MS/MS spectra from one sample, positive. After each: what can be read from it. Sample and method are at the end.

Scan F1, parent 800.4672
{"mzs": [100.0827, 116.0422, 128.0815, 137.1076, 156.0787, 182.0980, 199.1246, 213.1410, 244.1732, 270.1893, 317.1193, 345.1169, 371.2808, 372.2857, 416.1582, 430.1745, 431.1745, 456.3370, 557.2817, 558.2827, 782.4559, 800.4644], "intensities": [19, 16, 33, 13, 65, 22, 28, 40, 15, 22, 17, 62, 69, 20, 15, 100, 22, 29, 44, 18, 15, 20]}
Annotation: Losses from the precursor: H2O to 782.4559. Small ions: 137.1076 C8H13N2+, 128.0815 C5H10N3O+. tR 1.6 min.

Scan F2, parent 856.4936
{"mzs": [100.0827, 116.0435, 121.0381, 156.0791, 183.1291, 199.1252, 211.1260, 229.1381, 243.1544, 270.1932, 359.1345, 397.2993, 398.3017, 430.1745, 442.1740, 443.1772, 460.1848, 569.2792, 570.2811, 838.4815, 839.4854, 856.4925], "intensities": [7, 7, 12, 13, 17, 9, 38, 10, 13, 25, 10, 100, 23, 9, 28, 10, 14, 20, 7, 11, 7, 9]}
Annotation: Losses from the precursor: H2O to 838.4815. tR 2.9 min.

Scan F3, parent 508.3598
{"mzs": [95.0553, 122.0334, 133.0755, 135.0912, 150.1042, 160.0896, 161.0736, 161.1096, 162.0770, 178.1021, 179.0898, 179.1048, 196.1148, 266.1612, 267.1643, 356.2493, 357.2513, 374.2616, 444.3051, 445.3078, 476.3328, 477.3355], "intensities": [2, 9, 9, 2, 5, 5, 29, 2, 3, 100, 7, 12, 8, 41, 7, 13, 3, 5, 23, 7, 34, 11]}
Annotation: Losses from the precursor: CH4O to 476.3328. Small ions: 133.0755 C8H9N2+. tR 3.3 min.

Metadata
Organism: Lyngbya sp.
MS platform: impact HD
Study design: Crude extracts of field-collected -cultured Moorena bouillonii and related Lyngbya cyanobacteria from many tropical sites were profiled by LC-MS/MS for molecular networking. Samples include QC and analysis blanks; sites include shrimp-associated and non-associated collections.
This injection: material: cyanobacterial biomass; setting: Panama; extract: dichloromethane-methanol (2:1)
Data set: Moorena bouillonii extracts
Keywords: Cyanobacterium, Moorena bouillonii
